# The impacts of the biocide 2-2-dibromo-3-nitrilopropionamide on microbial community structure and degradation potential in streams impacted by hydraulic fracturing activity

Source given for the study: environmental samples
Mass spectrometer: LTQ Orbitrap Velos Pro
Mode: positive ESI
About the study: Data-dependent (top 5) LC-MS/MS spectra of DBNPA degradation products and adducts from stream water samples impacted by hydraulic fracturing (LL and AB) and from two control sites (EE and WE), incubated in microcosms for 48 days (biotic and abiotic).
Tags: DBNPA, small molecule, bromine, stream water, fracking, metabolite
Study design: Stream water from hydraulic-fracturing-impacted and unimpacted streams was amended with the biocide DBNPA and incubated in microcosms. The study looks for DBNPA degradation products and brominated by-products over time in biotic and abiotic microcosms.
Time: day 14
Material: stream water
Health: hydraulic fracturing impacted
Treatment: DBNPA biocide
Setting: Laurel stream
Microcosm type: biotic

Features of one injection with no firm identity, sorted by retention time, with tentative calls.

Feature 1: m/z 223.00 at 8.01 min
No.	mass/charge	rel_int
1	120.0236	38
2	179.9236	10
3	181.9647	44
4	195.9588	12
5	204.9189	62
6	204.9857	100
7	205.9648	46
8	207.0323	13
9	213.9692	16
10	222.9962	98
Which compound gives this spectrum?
Reads as inorganic or metal-containing ion.

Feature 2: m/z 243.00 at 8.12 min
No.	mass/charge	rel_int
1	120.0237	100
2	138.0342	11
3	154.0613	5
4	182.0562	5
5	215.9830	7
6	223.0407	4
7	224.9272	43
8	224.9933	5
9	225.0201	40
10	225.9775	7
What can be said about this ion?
Probably not a sample metabolite as such: calcium adduct ion, CaC8H11O4S+.

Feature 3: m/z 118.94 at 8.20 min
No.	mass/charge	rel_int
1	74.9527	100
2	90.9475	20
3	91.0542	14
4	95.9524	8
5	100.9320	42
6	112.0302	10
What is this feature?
Reads as inorganic or metal-containing ion.

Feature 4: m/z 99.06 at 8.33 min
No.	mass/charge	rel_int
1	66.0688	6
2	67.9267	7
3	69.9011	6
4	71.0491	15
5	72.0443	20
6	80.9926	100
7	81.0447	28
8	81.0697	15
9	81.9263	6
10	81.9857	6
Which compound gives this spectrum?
Not annotated.

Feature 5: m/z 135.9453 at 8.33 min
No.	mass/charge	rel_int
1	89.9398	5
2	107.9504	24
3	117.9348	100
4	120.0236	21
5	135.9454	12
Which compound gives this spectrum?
Reads as inorganic or metal-containing ion.

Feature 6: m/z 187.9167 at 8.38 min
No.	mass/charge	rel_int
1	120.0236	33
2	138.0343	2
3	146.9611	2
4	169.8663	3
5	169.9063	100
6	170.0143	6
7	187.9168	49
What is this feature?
Reads as inorganic or metal-containing ion.

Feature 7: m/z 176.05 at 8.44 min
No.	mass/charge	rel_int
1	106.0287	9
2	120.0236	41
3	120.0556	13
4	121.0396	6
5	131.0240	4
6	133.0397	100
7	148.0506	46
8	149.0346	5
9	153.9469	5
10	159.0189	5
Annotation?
Probably not a sample metabolite as such: calcium adduct ion, CaC7H10N3+.

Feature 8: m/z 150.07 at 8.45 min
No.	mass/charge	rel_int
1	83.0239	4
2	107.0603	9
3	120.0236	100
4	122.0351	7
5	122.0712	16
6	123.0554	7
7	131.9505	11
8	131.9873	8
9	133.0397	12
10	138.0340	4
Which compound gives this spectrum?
Unknown.

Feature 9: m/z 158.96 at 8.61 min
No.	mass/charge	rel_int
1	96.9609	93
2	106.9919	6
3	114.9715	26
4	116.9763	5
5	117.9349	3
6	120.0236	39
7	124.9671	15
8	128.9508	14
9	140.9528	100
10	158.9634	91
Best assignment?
Reads as inorganic or metal-containing ion.

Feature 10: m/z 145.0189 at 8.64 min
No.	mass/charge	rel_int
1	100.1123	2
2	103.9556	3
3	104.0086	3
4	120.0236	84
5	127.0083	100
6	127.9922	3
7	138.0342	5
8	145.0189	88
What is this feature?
Probably not a sample metabolite as such: aluminium adduct ion, AlC3H6N2O3+.

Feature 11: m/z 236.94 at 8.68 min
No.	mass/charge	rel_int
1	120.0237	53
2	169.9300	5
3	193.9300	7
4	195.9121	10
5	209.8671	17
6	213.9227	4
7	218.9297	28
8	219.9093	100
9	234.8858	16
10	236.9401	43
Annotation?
Reads as inorganic or metal-containing ion.

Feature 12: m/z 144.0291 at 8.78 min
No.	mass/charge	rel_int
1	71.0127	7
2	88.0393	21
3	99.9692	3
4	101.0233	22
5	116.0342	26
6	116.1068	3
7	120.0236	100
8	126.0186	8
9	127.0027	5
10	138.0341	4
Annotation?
Small ions: 126.0186 C5H4NO3+, 116.0342 C4H6NO3+, 101.0233 C4H5O3+, 88.0393 C3H6NO2+, 71.0127 C3H3O2+.

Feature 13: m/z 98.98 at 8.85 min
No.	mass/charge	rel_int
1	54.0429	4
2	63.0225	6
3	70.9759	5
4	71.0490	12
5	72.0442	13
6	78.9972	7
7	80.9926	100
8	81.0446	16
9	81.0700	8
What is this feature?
No confident match or formula.

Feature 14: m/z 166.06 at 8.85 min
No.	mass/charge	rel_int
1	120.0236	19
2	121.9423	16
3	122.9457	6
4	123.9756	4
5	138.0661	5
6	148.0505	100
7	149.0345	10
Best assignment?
No annotation.

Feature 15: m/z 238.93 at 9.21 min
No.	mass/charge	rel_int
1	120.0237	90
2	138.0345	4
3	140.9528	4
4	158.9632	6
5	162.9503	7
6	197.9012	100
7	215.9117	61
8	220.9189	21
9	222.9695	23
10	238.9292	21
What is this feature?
Reads as inorganic or metal-containing ion.

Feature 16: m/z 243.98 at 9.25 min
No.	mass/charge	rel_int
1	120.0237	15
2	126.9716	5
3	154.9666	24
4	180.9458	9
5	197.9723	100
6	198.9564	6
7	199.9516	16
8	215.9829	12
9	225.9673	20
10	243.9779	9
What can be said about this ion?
Reads as inorganic or metal-containing ion.

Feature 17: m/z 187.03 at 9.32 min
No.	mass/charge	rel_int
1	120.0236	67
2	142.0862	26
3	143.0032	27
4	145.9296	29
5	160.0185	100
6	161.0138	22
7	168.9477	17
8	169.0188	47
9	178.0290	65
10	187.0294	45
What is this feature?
Unassigned.

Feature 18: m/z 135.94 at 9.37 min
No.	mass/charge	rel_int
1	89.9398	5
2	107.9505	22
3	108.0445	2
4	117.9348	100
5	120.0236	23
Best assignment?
Reads as inorganic or metal-containing ion.

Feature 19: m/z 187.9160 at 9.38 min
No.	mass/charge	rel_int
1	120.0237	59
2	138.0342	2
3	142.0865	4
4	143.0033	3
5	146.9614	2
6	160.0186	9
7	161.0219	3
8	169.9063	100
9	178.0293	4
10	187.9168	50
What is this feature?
Reads as inorganic or metal-containing ion.

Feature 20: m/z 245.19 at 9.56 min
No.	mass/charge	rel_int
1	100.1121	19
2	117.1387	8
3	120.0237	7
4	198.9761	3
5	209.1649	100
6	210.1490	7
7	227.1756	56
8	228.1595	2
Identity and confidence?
Unknown.

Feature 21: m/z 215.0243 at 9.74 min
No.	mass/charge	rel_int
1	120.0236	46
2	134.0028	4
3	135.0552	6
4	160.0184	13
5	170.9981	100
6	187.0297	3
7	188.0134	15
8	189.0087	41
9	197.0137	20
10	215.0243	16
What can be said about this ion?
Probably not a sample metabolite as such: calcium adduct ion, CaC10H9NO2+.

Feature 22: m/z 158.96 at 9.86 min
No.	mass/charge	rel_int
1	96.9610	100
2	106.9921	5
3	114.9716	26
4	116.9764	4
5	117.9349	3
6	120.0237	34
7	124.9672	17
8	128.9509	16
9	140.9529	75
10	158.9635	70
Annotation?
Reads as inorganic or metal-containing ion.

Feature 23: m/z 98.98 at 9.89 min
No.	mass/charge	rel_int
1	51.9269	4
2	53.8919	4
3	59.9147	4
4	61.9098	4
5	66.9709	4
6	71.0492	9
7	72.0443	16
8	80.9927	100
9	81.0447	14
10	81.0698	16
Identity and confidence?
Unassigned.

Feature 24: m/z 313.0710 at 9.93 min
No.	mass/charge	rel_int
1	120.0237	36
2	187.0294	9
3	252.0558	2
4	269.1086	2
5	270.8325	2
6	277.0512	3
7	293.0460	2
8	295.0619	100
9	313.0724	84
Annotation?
No confident match or formula.

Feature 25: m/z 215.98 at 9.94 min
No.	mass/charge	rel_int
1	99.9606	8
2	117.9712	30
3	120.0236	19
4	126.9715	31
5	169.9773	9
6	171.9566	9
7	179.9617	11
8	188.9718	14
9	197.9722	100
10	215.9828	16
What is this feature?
Reads as inorganic or metal-containing ion.

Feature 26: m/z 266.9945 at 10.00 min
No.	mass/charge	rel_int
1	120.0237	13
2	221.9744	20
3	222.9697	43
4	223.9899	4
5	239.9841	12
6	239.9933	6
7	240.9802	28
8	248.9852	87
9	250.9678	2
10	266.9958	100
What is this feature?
Unknown.

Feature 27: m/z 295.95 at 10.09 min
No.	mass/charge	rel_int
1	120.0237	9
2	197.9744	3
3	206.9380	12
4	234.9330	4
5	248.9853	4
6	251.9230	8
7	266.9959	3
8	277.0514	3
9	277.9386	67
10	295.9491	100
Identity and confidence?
Reads as inorganic or metal-containing ion.

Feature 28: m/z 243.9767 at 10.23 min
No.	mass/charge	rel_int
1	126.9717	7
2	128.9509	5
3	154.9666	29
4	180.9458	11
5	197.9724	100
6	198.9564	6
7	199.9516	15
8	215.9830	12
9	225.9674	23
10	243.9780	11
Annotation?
Reads as inorganic or metal-containing ion.

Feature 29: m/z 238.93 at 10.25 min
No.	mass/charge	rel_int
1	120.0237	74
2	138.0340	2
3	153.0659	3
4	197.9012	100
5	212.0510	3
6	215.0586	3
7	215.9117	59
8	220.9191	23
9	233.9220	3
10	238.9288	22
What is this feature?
Reads as inorganic or metal-containing ion.

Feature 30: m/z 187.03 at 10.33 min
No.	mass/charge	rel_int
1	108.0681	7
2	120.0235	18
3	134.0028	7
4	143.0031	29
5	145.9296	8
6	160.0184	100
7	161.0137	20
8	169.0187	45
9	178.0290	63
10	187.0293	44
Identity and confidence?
No annotation.
